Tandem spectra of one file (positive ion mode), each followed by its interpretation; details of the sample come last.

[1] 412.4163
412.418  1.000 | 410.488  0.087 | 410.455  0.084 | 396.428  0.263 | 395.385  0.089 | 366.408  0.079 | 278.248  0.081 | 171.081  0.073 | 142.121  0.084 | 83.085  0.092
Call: Precursor loses CH2O2 to 366.408. Low-mass fragments fit 83.085 C6H11+. No formula scored well. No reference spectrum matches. Retention 9.3 min.

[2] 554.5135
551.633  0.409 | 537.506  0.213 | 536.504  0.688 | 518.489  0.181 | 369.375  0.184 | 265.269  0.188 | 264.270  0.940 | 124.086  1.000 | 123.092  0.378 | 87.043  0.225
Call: Precursor loses 2 H2O to 518.489. Ion formula C34H68NO4+; adduct and structure open. Retention 9.3 min.

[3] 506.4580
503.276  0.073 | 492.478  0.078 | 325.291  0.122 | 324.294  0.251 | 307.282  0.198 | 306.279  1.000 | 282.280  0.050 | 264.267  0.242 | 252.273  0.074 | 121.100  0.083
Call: Likely the lipid Cer 32:3;O2 (C32H59NO3, [M+H]+). Retention 9.3 min.

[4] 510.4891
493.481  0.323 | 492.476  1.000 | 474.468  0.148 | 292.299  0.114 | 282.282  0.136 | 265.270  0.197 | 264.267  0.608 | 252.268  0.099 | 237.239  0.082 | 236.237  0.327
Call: Precursor loses H2O to 492.476, 2 H2O to 474.468. A weak lead: Cer 32:1;O2, C32H63NO3, [M+H]+. Retention 9.3 min.

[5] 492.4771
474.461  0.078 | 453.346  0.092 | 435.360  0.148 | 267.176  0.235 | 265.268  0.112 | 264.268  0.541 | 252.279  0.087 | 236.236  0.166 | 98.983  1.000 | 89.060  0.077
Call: Ion formula C32H62NO2+; adduct and structure open. Some main peaks are unassigned, so the spectrum may be mixed. Retention 9.3 min.

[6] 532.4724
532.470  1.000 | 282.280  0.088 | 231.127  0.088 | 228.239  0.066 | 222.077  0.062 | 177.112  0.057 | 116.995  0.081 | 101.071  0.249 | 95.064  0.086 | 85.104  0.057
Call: Low-mass fragments fit 101.071 C4H9N2O+. No formula scored well. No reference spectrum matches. Retention 9.4 min.

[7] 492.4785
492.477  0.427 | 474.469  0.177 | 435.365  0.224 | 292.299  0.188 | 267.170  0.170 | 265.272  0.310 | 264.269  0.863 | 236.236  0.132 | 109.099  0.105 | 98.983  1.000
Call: Precursor loses H2O to 474.469. Ion formula C32H62NO2+; adduct and structure open. Some main peaks are unassigned, so the spectrum may be mixed. Retention 9.4 min.

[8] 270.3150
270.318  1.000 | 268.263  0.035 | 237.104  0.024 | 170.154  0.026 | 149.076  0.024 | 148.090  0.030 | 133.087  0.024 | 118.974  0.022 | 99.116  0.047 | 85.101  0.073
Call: Low-mass fragments fit 99.116 C7H15+, 85.101 C6H13+. No formula scored well. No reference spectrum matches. Retention 9.4 min.

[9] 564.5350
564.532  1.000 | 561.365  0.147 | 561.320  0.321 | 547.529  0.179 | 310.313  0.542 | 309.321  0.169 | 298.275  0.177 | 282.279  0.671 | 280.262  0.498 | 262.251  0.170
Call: Tentative composition C36H70NO3+. Retention 9.5 min.

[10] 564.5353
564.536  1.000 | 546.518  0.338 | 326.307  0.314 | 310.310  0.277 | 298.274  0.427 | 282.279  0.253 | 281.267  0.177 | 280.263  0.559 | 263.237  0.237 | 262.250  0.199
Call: Likely formula C36H69NO3 ([M+H]+, ion C36H70NO3+). Retention 9.5 min.

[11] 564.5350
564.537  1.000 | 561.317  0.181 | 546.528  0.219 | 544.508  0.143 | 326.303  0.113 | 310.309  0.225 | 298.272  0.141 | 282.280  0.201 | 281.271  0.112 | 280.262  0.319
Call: Ion formula C36H70NO3+; adduct and structure open. Retention 9.5 min.

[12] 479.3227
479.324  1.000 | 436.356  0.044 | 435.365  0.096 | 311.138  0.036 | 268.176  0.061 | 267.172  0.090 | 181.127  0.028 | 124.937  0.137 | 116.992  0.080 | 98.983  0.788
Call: Tentative composition C28H44N2NaO3+. Another ion of the same compound would help confirm this. Retention 9.5 min.

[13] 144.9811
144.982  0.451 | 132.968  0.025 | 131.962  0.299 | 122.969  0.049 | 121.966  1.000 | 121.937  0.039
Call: Likely inorganic or metal-containing ion. Retention 9.5 min.

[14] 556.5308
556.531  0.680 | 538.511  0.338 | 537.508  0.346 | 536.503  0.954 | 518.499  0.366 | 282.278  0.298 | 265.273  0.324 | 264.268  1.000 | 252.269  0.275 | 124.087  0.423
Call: A weak lead: Cer 34:0;O3, C34H69NO4, [M+H]+. Retention 9.5 min.

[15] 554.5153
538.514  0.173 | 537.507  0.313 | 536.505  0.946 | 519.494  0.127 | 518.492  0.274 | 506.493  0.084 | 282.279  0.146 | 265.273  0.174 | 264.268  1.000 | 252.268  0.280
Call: Precursor loses H2O to 536.505, 2 H2O to 518.492. A weak lead: Cer 34:1;O3, C34H67NO4, [M+H]+. Retention 9.5 min.

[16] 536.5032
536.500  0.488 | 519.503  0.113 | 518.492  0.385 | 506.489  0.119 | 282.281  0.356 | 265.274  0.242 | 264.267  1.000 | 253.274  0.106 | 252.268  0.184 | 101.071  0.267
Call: Precursor loses H2O to 518.492. A weak lead: Cer 34:2;O2, C34H65NO3, [M+H]+. Retention 9.6 min.

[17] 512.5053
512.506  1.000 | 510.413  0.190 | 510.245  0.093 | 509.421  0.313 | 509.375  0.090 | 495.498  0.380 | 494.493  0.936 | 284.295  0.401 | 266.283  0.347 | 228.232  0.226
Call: Precursor loses H2O to 494.493. Likely formula C32H65NO3 ([M+H]+, ion C32H66NO3+). Likely class: Sphingolipids. Retention 9.6 min.

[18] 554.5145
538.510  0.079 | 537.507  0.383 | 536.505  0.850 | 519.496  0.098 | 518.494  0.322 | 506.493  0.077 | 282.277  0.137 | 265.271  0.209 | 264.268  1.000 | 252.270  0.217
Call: Precursor loses 2 H2O to 518.494. A weak lead: Cer 34:1;O3, C34H67NO4, [M+H]+. Retention 9.6 min.

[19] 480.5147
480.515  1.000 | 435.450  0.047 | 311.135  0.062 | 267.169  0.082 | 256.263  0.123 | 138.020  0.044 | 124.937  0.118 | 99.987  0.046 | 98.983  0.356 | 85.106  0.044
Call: Tentative composition C32H66NO+. This scan alone may not settle the call. Retention 9.6 min.

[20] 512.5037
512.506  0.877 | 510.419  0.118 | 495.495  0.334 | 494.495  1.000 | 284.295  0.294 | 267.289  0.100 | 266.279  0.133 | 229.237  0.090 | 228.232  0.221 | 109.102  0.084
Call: Ion formula C32H66NO3+; adduct and structure open. This scan alone may not settle the call. Retention 9.6 min.

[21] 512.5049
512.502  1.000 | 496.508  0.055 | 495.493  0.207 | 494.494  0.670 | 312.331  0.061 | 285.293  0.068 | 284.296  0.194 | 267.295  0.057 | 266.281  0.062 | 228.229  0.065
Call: Precursor loses H2O to 494.494. Likely formula C32H65NO3 ([M+H]+, ion C32H66NO3+). Likely class: Sphingolipids. Retention 9.6 min.

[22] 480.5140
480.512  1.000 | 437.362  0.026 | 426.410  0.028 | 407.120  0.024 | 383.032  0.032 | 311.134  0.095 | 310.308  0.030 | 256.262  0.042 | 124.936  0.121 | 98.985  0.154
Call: Tentative composition C32H66NO+. This scan alone may not settle the call. Retention 9.6 min.

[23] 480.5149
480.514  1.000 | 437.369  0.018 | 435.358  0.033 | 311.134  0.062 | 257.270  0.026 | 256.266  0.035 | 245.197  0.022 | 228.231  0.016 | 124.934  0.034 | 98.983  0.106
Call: Tentative composition C32H66NO+. This scan alone may not settle the call. Retention 9.6 min.

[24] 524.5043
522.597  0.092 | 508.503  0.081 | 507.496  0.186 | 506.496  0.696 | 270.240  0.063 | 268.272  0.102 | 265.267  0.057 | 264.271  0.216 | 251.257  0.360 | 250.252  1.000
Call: Ion formula C33H66NO3+; adduct and structure open. This scan alone may not settle the call. Retention 9.6 min.

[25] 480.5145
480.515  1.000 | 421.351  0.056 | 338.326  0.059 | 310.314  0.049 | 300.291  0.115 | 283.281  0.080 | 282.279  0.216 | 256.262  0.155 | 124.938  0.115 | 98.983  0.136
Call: Tentative composition C32H66NO+. Retention 9.6 min.

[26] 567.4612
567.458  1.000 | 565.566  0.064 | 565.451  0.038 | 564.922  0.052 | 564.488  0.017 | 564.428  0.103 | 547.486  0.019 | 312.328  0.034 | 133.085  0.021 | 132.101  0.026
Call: No formula scored well. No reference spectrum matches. Retention 9.7 min.

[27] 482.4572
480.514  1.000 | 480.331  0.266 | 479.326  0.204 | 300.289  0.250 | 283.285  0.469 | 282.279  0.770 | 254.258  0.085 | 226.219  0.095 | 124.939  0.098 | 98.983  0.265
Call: Ion formula C30H60NO3+; adduct and structure open. This scan alone may not settle the call. Retention 9.7 min.

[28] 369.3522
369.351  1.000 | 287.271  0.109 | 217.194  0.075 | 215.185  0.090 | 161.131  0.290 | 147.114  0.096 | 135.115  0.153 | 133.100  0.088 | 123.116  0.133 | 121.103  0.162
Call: Ion formula C27H45+; adduct and structure open. Retention 9.7 min.

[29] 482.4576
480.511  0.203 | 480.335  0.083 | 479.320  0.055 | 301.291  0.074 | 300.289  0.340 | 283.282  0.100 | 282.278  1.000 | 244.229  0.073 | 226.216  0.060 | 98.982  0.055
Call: Likely formula C30H59NO3 ([M+H]+, ion C30H60NO3+). Retention 9.7 min.

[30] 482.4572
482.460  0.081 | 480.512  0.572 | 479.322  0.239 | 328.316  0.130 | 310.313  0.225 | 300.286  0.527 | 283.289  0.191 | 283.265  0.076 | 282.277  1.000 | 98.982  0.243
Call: Ion formula C30H60NO3+; adduct and structure open. This scan alone may not settle the call. Some main peaks are unassigned, so the spectrum may be mixed. Retention 9.7 min.

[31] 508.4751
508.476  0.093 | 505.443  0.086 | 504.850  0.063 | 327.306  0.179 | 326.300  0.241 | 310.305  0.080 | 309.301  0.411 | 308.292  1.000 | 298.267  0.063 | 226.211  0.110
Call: Tentative formulas, best first: C32H62NO3+ (score 0.16, explains 33%). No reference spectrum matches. Retention 9.7 min.

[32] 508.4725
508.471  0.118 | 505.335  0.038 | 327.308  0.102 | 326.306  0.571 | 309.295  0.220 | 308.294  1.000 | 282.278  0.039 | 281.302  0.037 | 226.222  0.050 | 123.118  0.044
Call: Tentative formulas, best first: C32H62NO3+ (score 0.79, explains 48%). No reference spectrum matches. Retention 9.7 min.

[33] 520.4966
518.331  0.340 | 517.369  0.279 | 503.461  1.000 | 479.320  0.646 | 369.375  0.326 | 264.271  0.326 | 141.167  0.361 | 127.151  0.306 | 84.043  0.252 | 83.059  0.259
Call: Low-mass fragments fit 84.043 C4H6NO+, 83.059 C4H7N2+. Possible markers: 84.043 (glutamate or glutamine fragment). No formula scored well. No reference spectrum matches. Retention 9.7 min.

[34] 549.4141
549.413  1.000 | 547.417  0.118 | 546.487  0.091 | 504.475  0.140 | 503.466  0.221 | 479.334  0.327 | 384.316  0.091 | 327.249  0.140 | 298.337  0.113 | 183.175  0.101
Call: Tentative composition C31H58NaO6+. This scan alone may not settle the call. Retention 9.7 min.

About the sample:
Source: Homo sapiens
Mass spectrometer: maXis impact HD
Sample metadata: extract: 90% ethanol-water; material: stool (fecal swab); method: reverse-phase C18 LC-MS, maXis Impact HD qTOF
Title: American Gut Phase 1 - Metabolomics
Keywords: human, stool, fecal, metabolome
